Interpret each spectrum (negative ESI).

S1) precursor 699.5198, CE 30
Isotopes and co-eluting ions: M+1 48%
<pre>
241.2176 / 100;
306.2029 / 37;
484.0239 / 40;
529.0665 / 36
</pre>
Tentative composition C43H71O7-. Retention 14.6 min.

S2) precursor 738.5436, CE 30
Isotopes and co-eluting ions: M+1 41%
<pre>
78.9590 / 4 <O3P->;
108.8429 / 4;
222.0384 / 5;
265.2192 / 9;
279.2329 / 100 <C18H31O2->;
279.2683 / 7 <C19H35O->;
280.2356 / 5;
303.2340 / 54;
305.2472 / 7;
354.1554 / 5;
452.3130 / 10;
476.3140 / 14 <C24H47NO6P->;
571.3337 / 4;
738.5447 / 18 <precursor>
</pre>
Tentative composition C42H77NO7P-. Retention 14.6 min.

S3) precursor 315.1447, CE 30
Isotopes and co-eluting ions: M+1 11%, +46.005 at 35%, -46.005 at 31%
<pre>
59.0139 / 100 <C2H3O2->;
69.0882 / 12;
87.0087 / 27 <C3H3O3->;
113.0471 / 14;
113.0602 / 15 <C6H9O2->;
315.1440 / 26 <precursor>
</pre>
Tentative composition C15H23O7-. This scan alone may not settle the call. Retention 14.6 min.

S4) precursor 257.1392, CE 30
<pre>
57.0345 / 27 <C3H5O->;
87.0086 / 31 <C3H3O3->;
137.0618 / 22;
153.0924 / 37 <C9H13O2->;
257.1405 / 100 <precursor>
</pre>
Tentative composition C13H21O5-. The spectrum may be mixed. Retention 14.6 min.

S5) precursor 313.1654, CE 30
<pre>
59.0137 / 100 <C2H3O2->;
63.9984 / 21;
87.0086 / 27 <C3H3O3->;
91.0224 / 59;
99.0456 / 20 <C5H7O2->;
134.1631 / 21;
313.1671 / 46 <precursor>
</pre>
Tentative composition C16H25O6-. This scan alone may not settle the call. The spectrum may be mixed. Retention 14.6 min.

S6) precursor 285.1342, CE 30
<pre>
59.0138 / 100 <C2H3O2->;
71.0688 / 28;
87.0087 / 56 <C3H3O3->;
138.0322 / 27 <C7H6O3-•>;
285.1355 / 63 <precursor>
</pre>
Tentative composition C14H21O6-. The spectrum may be mixed. Retention 14.6 min.
Candidates for C14H22O6 [M-H]-, with the chance of each: 2-(3,7-dimethylocta-2,6-dienoxy)-3-hydroxybutanedioic acid, CC(C)=CCCC(C)=CCOC(C(=O)O)C(O)C(=O)O: 11%; other: 89%

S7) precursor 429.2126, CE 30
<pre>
57.0346 / 23 <C3H5O->;
59.0138 / 100 <C2H3O2->;
73.0295 / 26 <C3H5O2->;
93.8957 / 24;
113.8835 / 24;
167.8904 / 22
</pre>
Tentative composition C21H33O9-. This scan alone may not settle the call. The spectrum may be mixed. Retention 14.6 min.

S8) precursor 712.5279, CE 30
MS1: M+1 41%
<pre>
265.2172 / 94 <C17H29O2->;
266.2217 / 5;
279.2328 / 100 <C18H31O2->;
280.2361 / 5;
450.2993 / 9 <C22H45NO6P->;
464.3147 / 9 <C23H47NO6P->;
712.5276 / 16 <precursor>
</pre>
Tentative composition C40H75NO7P-. Retention 14.6 min.

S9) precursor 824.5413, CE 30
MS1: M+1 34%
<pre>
279.2328 / 100 <C18H31O2->;
280.2375 / 5;
283.2639 / 34 <C18H35O2->;
305.2478 / 5 <C20H33O2->;
480.3107 / 6 <C23H47NO7P->;
742.5374 / 21
</pre>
Tentative composition C43H80NNaO10P-. This ion alone may not settle the call. Retention 14.6 min.

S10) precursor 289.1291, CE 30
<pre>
57.0346 / 12 <C3H5O->;
59.0138 / 100 <C2H3O2->;
60.0172 / 9;
97.0659 / 9 <C6H9O->;
113.0609 / 15 <C6H9O2->;
186.9652 / 11;
204.9750 / 14;
228.9747 / 11;
276.1761 / 9;
289.1300 / 14 <precursor>
</pre>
Tentative composition C13H21O7-. The spectrum may be mixed. Retention 14.6 min.

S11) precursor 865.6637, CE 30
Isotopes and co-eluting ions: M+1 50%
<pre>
168.0429 / 65 <C4H11NO4P->;
169.0468 / 11;
281.2491 / 10 <C18H33O2->;
792.6297 / 26;
793.6342 / 100 <C44H90O9P->;
794.6348 / 6
</pre>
Tentatively the lipid SM 39:0;O4 (C44H91N2O8P, [M+CH3COO]-). This scan alone may not settle the call. Retention 14.6 min.

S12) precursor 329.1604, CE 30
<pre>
53.9063 / 18;
59.0137 / 100 <C2H3O2->;
87.0085 / 31 <C3H3O3->;
143.0724 / 20;
311.1501 / 23 <C16H23O6->;
311.2232 / 18;
329.1614 / 71 <precursor>
</pre>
Tentative composition C16H25O7-. This scan alone may not settle the call. The spectrum may be mixed. Retention 14.6 min.

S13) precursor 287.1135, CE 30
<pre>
59.0138 / 100 <C2H3O2->;
76.9166 / 5;
87.0082 / 7 <C3H3O3->;
99.0449 / 7 <C5H7O2->;
185.9642 / 6;
203.9734 / 13;
227.9739 / 13;
269.1762 / 5;
287.1143 / 13 <precursor>
</pre>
Tentative composition C13H19O7-. The spectrum may be mixed. Retention 14.6 min.

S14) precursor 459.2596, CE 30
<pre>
59.0138 / 100 <C2H3O2->;
89.0249 / 19 <C3H5O3->;
97.9394 / 21;
192.1799 / 21
</pre>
Composition C23H39O9-; not identified further. This scan alone may not settle the call. The spectrum may be mixed. Retention 14.6 min.

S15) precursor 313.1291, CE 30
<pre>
57.0348 / 17 <C3H5O->;
59.0138 / 100 <C2H3O2->;
87.0089 / 21 <C3H3O3->;
91.0222 / 53;
162.9017 / 16;
295.2310 / 19
</pre>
Tentative composition C15H21O7-. This scan alone may not settle the call. The spectrum may be mixed. Retention 14.6 min.

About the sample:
Species: Caenorhabditis elegans
Acquired on: Thermo Orbitrap ID-X Tribrid
Study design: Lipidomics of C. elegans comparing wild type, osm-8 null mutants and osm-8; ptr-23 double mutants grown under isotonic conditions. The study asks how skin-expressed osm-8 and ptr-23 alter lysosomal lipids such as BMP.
Material: whole worms (day 1 adults)
Genotype: wild type
Medium: NGM plates with OP50, 51 mM NaCl
Method: negative mode lipidomics, C18
Time: day 1 adult
Data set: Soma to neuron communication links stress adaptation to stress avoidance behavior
